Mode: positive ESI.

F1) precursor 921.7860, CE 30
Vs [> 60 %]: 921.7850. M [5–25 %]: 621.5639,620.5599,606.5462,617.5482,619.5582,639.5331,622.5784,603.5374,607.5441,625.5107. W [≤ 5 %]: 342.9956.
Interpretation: Ion formula probably C58H106NaO6+. Another ion of the same compound would help confirm this. The spectrum may be mixed. Retention time: 21.3 min.

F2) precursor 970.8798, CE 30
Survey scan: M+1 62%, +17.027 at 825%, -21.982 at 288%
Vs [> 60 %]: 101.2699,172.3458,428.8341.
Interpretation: Ion formula probably C62H116NO6+. A better scan would help confirm this. Some main peaks are unassigned, so the spectrum may be mixed. Retention time: 21.3 min.

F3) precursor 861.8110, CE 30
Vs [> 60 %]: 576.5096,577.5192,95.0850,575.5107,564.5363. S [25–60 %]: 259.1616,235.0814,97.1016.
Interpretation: Ion formula probably C55H106NO5+. Retention time: 21.3 min.

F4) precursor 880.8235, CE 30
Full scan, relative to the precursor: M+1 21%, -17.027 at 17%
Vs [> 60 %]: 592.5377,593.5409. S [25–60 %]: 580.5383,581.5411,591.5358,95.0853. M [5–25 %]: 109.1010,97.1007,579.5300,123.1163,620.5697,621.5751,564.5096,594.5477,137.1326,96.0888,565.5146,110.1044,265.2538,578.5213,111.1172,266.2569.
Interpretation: Ion formula probably C55H108NO6+. What was isolated is the M+2 isotope of that ion. Retention time: 21.3 min.

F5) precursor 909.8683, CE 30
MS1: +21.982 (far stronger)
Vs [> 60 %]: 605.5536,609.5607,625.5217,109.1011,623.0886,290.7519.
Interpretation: Ion formula C57H114NO6+; adduct and structure open. What was isolated is the M+1 isotope of that ion. Retention time: 21.3 min.

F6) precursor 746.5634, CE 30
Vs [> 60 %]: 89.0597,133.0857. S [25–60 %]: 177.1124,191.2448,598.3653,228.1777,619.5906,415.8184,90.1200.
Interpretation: Ion formula probably C37H80NO13+. A better scan would help confirm this. Retention time: 21.3 min.
Ranked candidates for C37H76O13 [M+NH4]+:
  CCCCCCCCCCCCCOCCOCCOCCOCCOCCOCCOCCOCCOCCOCCOCCOCCO, p=0.10
  something else, p=0.90
Assigned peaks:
  89.0597 C4H9O2+
  133.0857 C6H13O3+
  177.1124 C8H17O4+

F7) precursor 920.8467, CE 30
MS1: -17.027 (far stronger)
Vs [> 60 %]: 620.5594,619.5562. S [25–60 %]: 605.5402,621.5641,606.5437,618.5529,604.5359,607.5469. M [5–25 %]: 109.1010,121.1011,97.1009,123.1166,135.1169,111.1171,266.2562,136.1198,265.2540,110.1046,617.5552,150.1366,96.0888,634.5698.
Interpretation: By mass alone: 135.1169 C10H15+, 123.1166 C9H15+, 121.1011 C9H13+, 109.1010 C8H13+, 97.1009 C7H13+. Retention time: 21.3 min.

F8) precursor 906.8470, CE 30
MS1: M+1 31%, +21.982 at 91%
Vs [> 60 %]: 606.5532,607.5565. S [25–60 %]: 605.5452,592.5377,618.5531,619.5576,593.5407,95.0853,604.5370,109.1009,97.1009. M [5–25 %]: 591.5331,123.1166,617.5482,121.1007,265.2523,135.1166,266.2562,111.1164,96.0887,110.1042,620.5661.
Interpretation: Ion formula C57H112NO6+; adduct and structure open. Retention time: 21.3 min.

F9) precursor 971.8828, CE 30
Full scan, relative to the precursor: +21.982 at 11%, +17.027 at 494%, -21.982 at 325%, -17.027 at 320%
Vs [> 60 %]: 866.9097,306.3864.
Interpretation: Ion formula probably C62H116NO6+. What was isolated is the M+1 isotope of that ion. Retention time: 21.3 min.

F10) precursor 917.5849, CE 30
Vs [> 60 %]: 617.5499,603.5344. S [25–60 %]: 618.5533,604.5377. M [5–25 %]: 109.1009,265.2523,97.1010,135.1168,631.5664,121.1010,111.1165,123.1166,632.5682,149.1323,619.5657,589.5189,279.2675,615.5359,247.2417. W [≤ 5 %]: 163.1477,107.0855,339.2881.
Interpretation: By mass alone: 149.1323 C11H17+, 135.1168 C10H15+, 123.1166 C9H15+, 121.1010 C9H13+, 111.1165 C8H15+, 109.1009 C8H13+, 97.1010 C7H13+. Retention time: 21.3 min.

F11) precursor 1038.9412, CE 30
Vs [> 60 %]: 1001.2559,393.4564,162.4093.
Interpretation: Ion formula probably C67H124NO6+. A better scan would help confirm this. Some main peaks are unassigned, so the spectrum may be mixed. Retention time: 21.3 min.

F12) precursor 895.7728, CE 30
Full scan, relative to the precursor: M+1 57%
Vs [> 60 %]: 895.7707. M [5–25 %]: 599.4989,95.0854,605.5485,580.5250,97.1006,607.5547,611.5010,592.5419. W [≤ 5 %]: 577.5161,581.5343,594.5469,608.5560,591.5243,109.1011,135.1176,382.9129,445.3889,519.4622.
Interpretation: Ion formula probably C56H104NaO6+. Retention time: 21.3 min.
Assigned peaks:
  95.0854 C7H11+
  97.1006 C7H13+
  109.1011 C8H13+
  445.3889 C26H53O5+
  519.4622 C30H63O6+
  599.4989 C37H68NaO4+
  605.5485 C39H73O4+
  611.5010 C38H68NaO4+
  895.7707 C56H104NaO6+ (precursor)

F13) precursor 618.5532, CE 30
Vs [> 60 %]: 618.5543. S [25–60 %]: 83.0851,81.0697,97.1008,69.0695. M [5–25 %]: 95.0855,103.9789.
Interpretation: Ion formula probably C40H73O4+. Retention time: 21.3 min.

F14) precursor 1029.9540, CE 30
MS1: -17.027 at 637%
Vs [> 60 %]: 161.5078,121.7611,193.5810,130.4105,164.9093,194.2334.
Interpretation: Ion formula probably C65H125N2O6+. Another ion of the same compound would help confirm this. Some main peaks are unassigned, so the spectrum may be mixed. Retention time: 21.3 min.

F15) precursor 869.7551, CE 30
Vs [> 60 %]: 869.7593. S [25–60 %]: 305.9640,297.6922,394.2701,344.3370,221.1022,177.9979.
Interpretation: Ion formula C54H102NaO6+; adduct and structure open. Another ion of the same compound would help confirm this. Retention time: 21.3 min.

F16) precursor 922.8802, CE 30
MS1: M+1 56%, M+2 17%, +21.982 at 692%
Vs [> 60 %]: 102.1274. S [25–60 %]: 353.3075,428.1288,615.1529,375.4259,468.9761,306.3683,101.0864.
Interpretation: Ion formula probably C58H116NO6+. Retention time: 21.3 min.

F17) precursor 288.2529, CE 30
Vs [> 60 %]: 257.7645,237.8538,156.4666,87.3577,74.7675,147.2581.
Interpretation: Ion formula C16H34NO3+; adduct and structure open. A better scan would help confirm this. Some main peaks are unassigned, so the spectrum may be mixed. Retention time: 21.3 min.

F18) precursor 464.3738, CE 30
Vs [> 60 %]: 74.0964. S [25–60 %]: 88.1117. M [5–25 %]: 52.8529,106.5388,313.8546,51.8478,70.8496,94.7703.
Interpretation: Ion formula C28H50NO4+; adduct and structure open. Retention time: 21.3 min.
Assigned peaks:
  74.0964 C4H12N+
  88.1117 C5H14N+

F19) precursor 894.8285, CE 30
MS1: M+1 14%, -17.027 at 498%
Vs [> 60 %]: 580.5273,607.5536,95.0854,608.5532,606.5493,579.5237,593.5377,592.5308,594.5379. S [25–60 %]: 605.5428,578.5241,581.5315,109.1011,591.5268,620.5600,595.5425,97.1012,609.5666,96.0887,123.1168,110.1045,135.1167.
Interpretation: By mass alone: 135.1167 C10H15+, 123.1168 C9H15+, 109.1011 C8H13+, 97.1012 C7H13+, 95.0854 C7H11+. Retention time: 21.3 min.

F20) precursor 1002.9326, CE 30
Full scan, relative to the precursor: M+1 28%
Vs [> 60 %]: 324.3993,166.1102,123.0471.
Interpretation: Ion formula probably C64H122NO6+. What was isolated is the M+2 isotope of that ion. Retention time: 21.3 min.

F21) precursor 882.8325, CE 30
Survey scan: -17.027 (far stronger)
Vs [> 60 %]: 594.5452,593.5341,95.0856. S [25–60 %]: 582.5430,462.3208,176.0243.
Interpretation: Ion formula probably C55H110NO6+. What was isolated is the M+2 isotope of that ion. Retention time: 21.3 min.

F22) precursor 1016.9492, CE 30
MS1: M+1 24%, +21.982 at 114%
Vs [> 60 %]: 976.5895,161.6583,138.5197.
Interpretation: Ion formula probably C65H124NO6+. What was isolated is the M+2 isotope of that ion. Retention time: 21.3 min.

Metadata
Organism: Caenorhabditis elegans
Mass spectrometer: Thermo Orbitrap ID-X Tribrid
Study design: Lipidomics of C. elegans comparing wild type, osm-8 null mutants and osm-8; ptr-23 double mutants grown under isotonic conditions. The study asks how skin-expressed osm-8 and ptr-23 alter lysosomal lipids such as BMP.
Run details: method: positive mode lipidomics, C18; material: whole worms (day 1 adults); medium: NGM plates with OP50, 51 mM NaCl; time: day 1 adult; genotype: wild type
Data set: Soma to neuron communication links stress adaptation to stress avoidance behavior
